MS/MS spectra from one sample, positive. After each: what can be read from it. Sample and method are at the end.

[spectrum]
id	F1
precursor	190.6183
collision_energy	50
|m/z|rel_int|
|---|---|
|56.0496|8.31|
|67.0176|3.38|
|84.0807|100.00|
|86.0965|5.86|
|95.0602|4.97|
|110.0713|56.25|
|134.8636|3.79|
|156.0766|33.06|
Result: No annotation. RT = 861 s

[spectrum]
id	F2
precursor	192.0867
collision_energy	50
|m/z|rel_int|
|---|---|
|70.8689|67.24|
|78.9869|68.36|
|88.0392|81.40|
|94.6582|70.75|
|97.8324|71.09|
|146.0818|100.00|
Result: Ion formula C7H14NO5+; adduct and structure open. Much of the strong signal is not assigned to this ion. RT = 860 s

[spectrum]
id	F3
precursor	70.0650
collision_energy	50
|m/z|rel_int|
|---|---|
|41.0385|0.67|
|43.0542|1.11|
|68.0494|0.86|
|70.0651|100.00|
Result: Ion formula C4H8N+; adduct and structure open. RT = 855 s.
Assigned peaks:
  m/z 70.0651 C4H8N+ (precursor)
  m/z 43.0542 C3H7+ (loss of HCN)
  m/z 41.0385 C3H5+ (loss of CH3N)

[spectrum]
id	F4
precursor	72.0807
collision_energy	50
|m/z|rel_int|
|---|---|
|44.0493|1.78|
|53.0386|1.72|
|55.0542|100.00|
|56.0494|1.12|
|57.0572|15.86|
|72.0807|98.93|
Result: Ion formula C4H10N+; adduct and structure open. Possibly formed in the source. RT = 860 s.
Assigned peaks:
  m/z 72.0807 C4H10N+ (precursor)
  m/z 55.0542 C4H7+ (loss of NH3)

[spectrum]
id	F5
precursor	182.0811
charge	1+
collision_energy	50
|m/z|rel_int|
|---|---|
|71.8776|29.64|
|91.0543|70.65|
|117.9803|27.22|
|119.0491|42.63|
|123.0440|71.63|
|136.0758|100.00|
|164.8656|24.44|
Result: Likely Tyrosine, NC(Cc1ccc(O)cc1)C(=O)O (C9H11NO3, [M+H]+). Class: Carboxylic acids and derivatives. RT = 863 s.
Assigned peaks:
  m/z 136.0758 C8H10NO+ tyrosine immonium
  m/z 123.0440 C7H7O2+ (loss of C2H5NO)
  m/z 119.0491 C8H7O+ (loss of CH5NO2)
  m/z 91.0543 C7H7+ benzyl/tropylium
Chance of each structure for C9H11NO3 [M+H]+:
  89% Tyrosine, NC(Cc1ccc(O)cc1)C(=O)O
  11% none of these

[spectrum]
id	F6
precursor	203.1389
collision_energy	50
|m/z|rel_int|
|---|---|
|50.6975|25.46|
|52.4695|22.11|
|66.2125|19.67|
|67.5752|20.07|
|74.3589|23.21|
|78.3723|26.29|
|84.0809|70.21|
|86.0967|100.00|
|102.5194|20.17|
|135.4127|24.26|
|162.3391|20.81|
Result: Ion formula C9H19N2O3+; adduct and structure open. This scan alone may not settle the call. Much of the strong signal is not assigned to this ion. RT = 855 s

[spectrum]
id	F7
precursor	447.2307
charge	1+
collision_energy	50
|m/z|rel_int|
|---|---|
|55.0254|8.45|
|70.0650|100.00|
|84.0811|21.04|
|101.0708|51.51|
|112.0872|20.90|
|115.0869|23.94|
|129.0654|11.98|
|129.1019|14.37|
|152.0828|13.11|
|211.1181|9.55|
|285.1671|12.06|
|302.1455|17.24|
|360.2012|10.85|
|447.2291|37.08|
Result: C16H31N8O7+; most likely C16H30N8O7 as [M+H]+. No structure assigned. Class: Polypeptides. RT = 865 s.
Assigned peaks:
  m/z 447.2291 C16H31N8O7+ (precursor)
  m/z 302.1455 C11H20N5O5+ (loss of C5H11N3O2)
  m/z 285.1671 C11H21N6O3+ (loss of C5H10N2O4)
  m/z 152.0828 C9H12O2+•
  m/z 129.1019 C6H13N2O+
  m/z 129.0654 C5H9N2O2+
  m/z 115.0869 C5H11N2O+
  m/z 112.0872 C5H10N3+
  m/z 101.0708 C4H9N2O+
  m/z 84.0811 C5H10N+
  m/z 70.0650 C4H8N+

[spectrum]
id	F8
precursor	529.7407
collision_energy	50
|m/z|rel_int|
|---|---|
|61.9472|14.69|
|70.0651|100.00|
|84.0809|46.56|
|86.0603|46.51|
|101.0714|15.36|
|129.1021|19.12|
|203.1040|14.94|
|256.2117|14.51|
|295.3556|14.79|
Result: By mass alone: 129.1021 C6H13N2O+, 86.0603 C4H8NO+, 84.0809 C5H10N+, 70.0651 C4H8N+. RT = 859 s

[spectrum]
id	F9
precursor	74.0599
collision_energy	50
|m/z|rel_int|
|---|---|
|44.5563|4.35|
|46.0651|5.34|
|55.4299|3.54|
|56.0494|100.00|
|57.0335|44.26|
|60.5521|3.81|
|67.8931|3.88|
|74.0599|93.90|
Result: Ion formula C3H8NO+; adduct and structure open. Possibly formed in the source. RT = 861 s.
Assigned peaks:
  m/z 74.0599 C3H8NO+ (precursor)
  m/z 57.0335 C3H5O+ (loss of NH3)
  m/z 56.0494 C3H6N+ (loss of H2O)
  m/z 46.0651 C2H8N+ (loss of CO)

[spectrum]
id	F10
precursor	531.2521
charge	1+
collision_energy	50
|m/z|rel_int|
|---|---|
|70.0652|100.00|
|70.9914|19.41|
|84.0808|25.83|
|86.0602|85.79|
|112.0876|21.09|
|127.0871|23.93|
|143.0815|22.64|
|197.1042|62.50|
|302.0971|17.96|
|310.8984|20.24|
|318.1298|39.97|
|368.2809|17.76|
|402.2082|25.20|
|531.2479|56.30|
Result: By mass alone: 143.0815 C6H11N2O2+, 86.0602 C4H8NO+, 84.0808 C5H10N+, 70.0652 C4H8N+. Candidate ion formulas, none certain: C22H40N2NaO11+ (score 0.09, explains 63%). RT = 858 s

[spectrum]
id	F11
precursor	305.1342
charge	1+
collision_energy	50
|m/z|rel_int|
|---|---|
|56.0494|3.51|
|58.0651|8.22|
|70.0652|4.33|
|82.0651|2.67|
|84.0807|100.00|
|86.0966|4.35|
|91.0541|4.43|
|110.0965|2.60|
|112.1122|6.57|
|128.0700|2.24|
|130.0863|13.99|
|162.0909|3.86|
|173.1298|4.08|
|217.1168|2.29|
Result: C12H21N2O7+; most likely C12H20N2O7 as [M+H]+. No structure assigned. RT = 857 s.
Assigned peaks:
  m/z 130.0863 C6H12NO2+ (loss of C6H9NO5)
  m/z 112.1122 C7H14N+ (loss of C5H7NO7)
  m/z 91.0541 C7H7+
  m/z 86.0966 C5H12N+
  m/z 84.0807 C5H10N+
  m/z 70.0652 C4H8N+
  m/z 58.0651 C3H8N+
Chance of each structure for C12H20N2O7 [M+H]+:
  24% CC(=O)NC(CCCCNC(CC(=O)O)C(=O)O)C(=O)O
  76% none of these

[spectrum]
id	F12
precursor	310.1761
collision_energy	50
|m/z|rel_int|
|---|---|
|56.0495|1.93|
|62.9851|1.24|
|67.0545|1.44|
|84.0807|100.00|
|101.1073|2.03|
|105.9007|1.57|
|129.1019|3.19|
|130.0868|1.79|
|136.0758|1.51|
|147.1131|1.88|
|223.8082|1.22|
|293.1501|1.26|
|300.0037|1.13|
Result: Tentatively H-Lys-Tyr-OH, NCCCCC(N)C(=O)NC(Cc1ccc(O)cc1)C(=O)O or a related isomer (C15H23N3O4, [M+H]+). Class: Carboxylic acids and derivatives. RT = 861 s.
Assigned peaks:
  m/z 84.0807 C5H10N+
Chance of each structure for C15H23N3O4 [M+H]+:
  35% H-Lys-Tyr-OH, NCCCCC(N)C(=O)NC(Cc1ccc(O)cc1)C(=O)O
  7% tyrosyllysine, NCCCCC(NC(=O)C(N)Cc1ccc(O)cc1)C(=O)O
  58% none of these

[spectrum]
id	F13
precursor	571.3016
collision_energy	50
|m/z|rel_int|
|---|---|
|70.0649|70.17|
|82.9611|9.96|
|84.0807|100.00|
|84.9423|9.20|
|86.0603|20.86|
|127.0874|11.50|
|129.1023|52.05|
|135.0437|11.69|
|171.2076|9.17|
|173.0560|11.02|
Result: By mass alone: 173.0560 C6H9N2O4+, 129.1023 C6H13N2O+, 86.0603 C4H8NO+, 84.0807 C5H10N+, 70.0649 C4H8N+. Candidate ion formulas, none certain: C26H48N2NaO8S+ (score 0.38, explains 75%); C31H43N2O8+ (score 0.15, explains 75%). The spectrum may be mixed. RT = 861 s

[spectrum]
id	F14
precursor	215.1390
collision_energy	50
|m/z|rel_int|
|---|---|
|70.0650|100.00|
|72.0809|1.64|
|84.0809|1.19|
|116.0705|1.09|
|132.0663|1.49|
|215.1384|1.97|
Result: Likely H-Pro-Val-OH, CC(C)C(NC(=O)C1CCCN1)C(=O)O or a close isomer (C10H18N2O3, [M+H]+). Class: Carboxylic acids and derivatives. RT = 856 s.
Assigned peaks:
  m/z 215.1384 C10H19N2O3+ (precursor)
  m/z 70.0650 C4H8N+ (loss of C6H11NO3)
Chance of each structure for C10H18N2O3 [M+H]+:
  78% H-Pro-Val-OH, CC(C)C(NC(=O)C1CCCN1)C(=O)O
  22% none of these

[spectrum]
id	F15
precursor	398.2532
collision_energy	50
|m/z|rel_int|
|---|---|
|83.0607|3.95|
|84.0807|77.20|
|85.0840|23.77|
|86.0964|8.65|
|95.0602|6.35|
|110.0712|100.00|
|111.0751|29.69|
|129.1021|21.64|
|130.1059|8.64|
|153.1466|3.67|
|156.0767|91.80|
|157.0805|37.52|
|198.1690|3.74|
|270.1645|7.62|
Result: By mass alone: 156.0767 C6H10N3O2+, 129.1021 C6H13N2O+, 110.0712 C5H8N3+, 95.0602 C5H7N2+, 86.0964 C5H12N+, 84.0807 C5H10N+. RT = 864 s

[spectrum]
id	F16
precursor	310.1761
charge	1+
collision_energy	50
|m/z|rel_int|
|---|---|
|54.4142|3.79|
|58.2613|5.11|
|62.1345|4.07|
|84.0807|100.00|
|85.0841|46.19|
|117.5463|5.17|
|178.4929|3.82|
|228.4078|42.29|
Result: C15H24N3O4+; most likely C15H23N3O4 as [M+H]+. No structure assigned. This scan alone may not settle the call. RT = 864 s.
Assigned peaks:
  m/z 84.0807 C5H10N+
Chance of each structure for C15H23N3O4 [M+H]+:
  12% H-Lys-Tyr-OH, NCCCCC(N)C(=O)NC(Cc1ccc(O)cc1)C(=O)O
  88% none of these

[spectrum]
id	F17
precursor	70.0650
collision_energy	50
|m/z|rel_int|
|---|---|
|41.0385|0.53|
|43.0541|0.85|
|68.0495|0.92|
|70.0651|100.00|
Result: Ion formula C4H8N+; adduct and structure open. RT = 864 s.
Assigned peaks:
  m/z 70.0651 C4H8N+ (precursor)
  m/z 43.0541 C3H7+ (loss of HCN)
  m/z 41.0385 C3H5+ (loss of CH3N)

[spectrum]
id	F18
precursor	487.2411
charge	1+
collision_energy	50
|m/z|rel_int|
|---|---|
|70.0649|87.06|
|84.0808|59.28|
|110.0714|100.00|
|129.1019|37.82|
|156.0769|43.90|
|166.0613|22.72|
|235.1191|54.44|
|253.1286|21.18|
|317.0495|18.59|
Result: C22H31N8O5+; most likely C22H30N8O5 as [M+H]+. No structure assigned. RT = 860 s.
Assigned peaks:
  m/z 317.0495 C11H7N7O5+•
  m/z 253.1286 C11H17N4O3+
  m/z 235.1191 C11H15N4O2+
  m/z 166.0613 C7H8N3O2+
  m/z 156.0769 C6H10N3O2+
  m/z 129.1019 C6H13N2O+
  m/z 110.0714 C5H8N3+
  m/z 84.0808 C5H10N+
  m/z 70.0649 C4H8N+
Chance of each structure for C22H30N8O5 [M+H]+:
  14% O=C(O)C(Cc1cnc[nH]1)NC(=O)C1CCCN1C(=O)C(Cc1cnc[nH]1)NC(=O)C1CCCN1 (in silico)
  4% NC(Cc1cnc[nH]1)C(=O)N1CCCC1C(=O)N1CCCC1C(=O)NC(Cc1cnc[nH]1)C(=O)O (in silico)
  82% none of these

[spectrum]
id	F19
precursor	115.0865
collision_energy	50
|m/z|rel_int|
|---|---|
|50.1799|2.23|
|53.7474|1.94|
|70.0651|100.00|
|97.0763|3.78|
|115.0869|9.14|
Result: Ion formula C5H11N2O+; adduct and structure open. Class: Carboxylic acids and derivatives. RT = 865 s.
Assigned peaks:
  m/z 115.0869 C5H11N2O+ (precursor)
  m/z 70.0651 C4H8N+ (loss of CH3NO)
Chance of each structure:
  27% 3-aminopiperidin-2-one, NC1CCCNC1=O as [M+H]+
  27% Ornithine, NCCCC(N)C(=O)O as [M+H-H2O]+
  7% prolinamide, NC(=O)C1CCCN1 as [M+H]+
  39% none of these

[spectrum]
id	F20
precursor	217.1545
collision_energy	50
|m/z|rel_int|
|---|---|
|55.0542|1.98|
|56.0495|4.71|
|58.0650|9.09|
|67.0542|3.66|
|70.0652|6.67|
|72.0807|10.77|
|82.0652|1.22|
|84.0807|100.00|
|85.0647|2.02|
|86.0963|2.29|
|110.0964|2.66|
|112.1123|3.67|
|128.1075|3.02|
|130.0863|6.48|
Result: C10H21N2O3+; most likely C10H20N2O3 as [M+H]+. No structure assigned. Class: Carboxylic acids and derivatives. The spectrum may be mixed. RT = 859 s.
Assigned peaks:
  m/z 130.0863 C6H12NO2+ (loss of C4H9NO)
  m/z 84.0807 C5H10N+ (loss of C5H11NO3)
  m/z 72.0807 C4H10N+ (loss of C6H11NO3)
  m/z 70.0652 C4H8N+ (loss of C6H13NO3)
  m/z 58.0650 C3H8N+ (loss of C7H13NO3)
  m/z 56.0495 C3H6N+ (loss of C7H15NO3)
Chance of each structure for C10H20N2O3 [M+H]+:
  17% 2-amino-6-morpholin-4-ylhexanoic acid, NC(CCCCN1CCOCC1)C(=O)O
  83% none of these

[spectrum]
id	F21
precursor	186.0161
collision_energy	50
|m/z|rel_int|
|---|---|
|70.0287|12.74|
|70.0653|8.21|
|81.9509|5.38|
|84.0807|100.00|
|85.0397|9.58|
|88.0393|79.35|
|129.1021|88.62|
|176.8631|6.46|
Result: Ion formula C3H9NO6P+; adduct and structure open. This scan alone may not settle the call. Much of the strong signal is not assigned to this ion. RT = 858 s

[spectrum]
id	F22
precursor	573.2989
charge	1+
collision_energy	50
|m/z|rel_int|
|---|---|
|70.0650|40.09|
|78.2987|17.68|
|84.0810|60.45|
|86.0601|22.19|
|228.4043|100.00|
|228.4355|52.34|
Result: Ion formula C23H41N8O9+; adduct and structure open. This scan alone may not settle the call. Much of the strong signal is not assigned to this ion. RT = 863 s

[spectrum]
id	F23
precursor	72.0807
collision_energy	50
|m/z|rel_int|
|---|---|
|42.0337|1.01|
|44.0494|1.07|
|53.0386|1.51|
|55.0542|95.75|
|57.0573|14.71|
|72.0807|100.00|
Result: Ion formula C4H10N+; adduct and structure open. Possibly formed in the source. RT = 855 s.
Assigned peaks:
  m/z 72.0807 C4H10N+ (precursor)
  m/z 55.0542 C4H7+ (loss of NH3)

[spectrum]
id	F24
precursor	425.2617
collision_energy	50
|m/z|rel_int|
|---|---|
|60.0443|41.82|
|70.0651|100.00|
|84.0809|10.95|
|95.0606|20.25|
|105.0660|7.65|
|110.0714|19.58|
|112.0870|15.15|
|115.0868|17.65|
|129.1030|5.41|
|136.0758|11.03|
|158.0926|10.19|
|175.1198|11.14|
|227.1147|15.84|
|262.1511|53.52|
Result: By mass alone: 158.0926 C6H12N3O2+, 136.0758 C8H10NO+, 115.0868 C5H11N2O+, 112.0870 C5H10N3+, 110.0714 C5H8N3+, 105.0660 C3H9N2O2+, 95.0606 C5H7N2+, 84.0809 C5H10N+, 70.0651 C4H8N+, 60.0443 C2H6NO+. Candidate ion formulas, none certain: C18H33N8O4+ (score 0.12, explains 80%). The spectrum may be mixed. RT = 856 s

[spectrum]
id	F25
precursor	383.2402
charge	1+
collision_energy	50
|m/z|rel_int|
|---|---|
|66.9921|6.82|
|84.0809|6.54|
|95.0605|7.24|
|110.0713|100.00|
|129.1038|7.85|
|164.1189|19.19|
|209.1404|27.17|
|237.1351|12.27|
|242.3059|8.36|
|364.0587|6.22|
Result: Tentatively CC(C)C(NC(=O)C(N)Cc1cnc[nH]1)C(=O)NC(CCCCN)C(=O)O or a related isomer (C17H30N6O4, [M+H]+). Class: Polypeptides. RT = 854 s.
Assigned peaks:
  m/z 237.1351 C11H17N4O2+ (loss of C6H14N2O2)
  m/z 209.1404 C10H17N4O+ (loss of C7H14N2O3)
  m/z 164.1189 C9H14N3+
  m/z 110.0713 C5H8N3+
  m/z 95.0605 C5H7N2+
  m/z 84.0809 C5H10N+
Chance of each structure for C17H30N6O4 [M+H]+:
  65% CC(C)C(NC(=O)C(N)Cc1cnc[nH]1)C(=O)NC(CCCCN)C(=O)O
  35% none of these

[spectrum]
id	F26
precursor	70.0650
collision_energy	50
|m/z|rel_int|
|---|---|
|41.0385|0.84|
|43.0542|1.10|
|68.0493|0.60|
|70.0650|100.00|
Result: Ion formula C4H8N+; adduct and structure open. RT = 860 s.
Assigned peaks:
  m/z 70.0650 C4H8N+ (precursor)
  m/z 43.0542 C3H7+ (loss of HCN)
  m/z 41.0385 C3H5+ (loss of CH3N)

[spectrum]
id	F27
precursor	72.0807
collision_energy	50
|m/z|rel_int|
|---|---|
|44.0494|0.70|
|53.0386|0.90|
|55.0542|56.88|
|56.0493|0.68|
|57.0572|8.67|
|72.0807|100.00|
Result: Ion formula C4H10N+; adduct and structure open. RT = 864 s.
Assigned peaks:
  m/z 72.0807 C4H10N+ (precursor)
  m/z 55.0542 C4H7+ (loss of NH3)

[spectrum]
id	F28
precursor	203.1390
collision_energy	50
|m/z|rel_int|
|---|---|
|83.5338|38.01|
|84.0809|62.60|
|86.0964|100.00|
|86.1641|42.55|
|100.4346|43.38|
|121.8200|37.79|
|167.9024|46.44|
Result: Ion formula C9H19N2O3+; adduct and structure open. Much of the strong signal is not assigned to this ion. RT = 860 s

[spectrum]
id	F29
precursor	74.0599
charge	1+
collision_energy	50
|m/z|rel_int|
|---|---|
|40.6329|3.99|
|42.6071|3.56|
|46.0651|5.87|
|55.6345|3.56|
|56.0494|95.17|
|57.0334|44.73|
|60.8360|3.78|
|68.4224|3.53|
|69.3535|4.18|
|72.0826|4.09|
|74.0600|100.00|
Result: Ion formula C3H8NO+; adduct and structure open. Possibly formed in the source. RT = 856 s.
Assigned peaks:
  m/z 74.0600 C3H8NO+ (precursor)
  m/z 57.0334 C3H5O+ (loss of NH3)
  m/z 56.0494 C3H6N+ (loss of H2O)
  m/z 46.0651 C2H8N+ (loss of CO)

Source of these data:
Sample origin: Escherichia coli
Instrument: Thermo Orbitrap Exploris 240
Time: 4 h
Strain: clinical isolate
Dose: 4x MIC
Material: culture supernatant
Data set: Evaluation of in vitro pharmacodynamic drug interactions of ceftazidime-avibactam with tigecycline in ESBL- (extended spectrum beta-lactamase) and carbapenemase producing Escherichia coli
